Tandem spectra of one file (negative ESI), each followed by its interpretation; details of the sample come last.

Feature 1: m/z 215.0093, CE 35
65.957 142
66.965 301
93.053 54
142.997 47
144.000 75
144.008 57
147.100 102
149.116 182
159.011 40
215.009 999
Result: Unassigned. The spectrum may be mixed. tR 218 s.

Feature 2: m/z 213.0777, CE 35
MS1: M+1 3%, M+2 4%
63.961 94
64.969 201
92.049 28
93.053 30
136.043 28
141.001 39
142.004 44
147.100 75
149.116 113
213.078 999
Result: By mass alone: 92.049 C6H6N-. tR 224 s.

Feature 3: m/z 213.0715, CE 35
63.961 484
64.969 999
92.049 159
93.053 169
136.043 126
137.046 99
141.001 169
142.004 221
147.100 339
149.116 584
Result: No confident match or formula. The spectrum may be mixed. tR 225 s.

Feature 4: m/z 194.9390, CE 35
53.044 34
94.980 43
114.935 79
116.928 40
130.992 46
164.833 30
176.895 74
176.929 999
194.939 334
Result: Likely inorganic or metal-containing ion. tR 244 s.

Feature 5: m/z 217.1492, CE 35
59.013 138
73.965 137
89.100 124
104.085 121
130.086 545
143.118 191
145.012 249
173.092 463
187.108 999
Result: Not annotated. tR 294 s.

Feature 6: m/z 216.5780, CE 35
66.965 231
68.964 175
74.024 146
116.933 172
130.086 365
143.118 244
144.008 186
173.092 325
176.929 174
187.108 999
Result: Not annotated. tR 308 s.

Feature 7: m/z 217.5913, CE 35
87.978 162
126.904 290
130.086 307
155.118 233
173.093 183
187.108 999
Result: No confident match or formula. tR 314 s.

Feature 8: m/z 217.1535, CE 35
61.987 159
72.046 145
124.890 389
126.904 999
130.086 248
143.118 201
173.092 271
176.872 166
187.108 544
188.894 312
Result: By mass alone: 143.118 C7H15N2O-, 130.086 C6H12NO2-. tR 340 s.

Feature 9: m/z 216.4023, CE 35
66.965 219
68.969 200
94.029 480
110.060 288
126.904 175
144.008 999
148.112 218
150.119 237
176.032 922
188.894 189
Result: Unassigned. tR 375 s.

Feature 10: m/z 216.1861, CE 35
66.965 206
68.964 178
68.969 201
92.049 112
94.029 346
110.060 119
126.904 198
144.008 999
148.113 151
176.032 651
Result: No annotation. tR 386 s.

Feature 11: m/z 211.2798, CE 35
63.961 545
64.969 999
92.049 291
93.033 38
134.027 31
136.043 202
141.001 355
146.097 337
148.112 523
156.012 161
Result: Unassigned. tR 387 s.

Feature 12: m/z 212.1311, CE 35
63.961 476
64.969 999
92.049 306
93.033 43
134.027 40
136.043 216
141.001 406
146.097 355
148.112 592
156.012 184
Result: By mass alone: 146.097 C10H12N-. The spectrum may be mixed. tR 388 s.

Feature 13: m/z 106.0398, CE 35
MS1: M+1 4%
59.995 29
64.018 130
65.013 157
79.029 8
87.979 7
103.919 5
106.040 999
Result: By mass alone: 79.029 C4H3N2-, 64.018 C4H2N-. tR 390 s.

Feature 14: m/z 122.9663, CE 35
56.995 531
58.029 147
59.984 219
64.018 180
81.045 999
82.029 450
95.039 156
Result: No annotation. tR 399 s.

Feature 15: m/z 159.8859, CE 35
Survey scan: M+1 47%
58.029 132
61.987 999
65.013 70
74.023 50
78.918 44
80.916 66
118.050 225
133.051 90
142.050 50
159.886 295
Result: Unassigned. tR 449 s.

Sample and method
MS platform: Q Exactive
Preparation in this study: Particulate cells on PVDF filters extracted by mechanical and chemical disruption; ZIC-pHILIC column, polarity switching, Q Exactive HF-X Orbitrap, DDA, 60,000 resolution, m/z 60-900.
Run details: dose: 90 nM; treatment: 13C7,15N-labelled homarine; setting: Puget Sound seawater, 8 m depth, summer; method: HILIC negative mode DDA; material: marine particulate matter on filter; time: 12 hours; latitude and longitude as deposited: 48.15 N, 123.01 W
Project: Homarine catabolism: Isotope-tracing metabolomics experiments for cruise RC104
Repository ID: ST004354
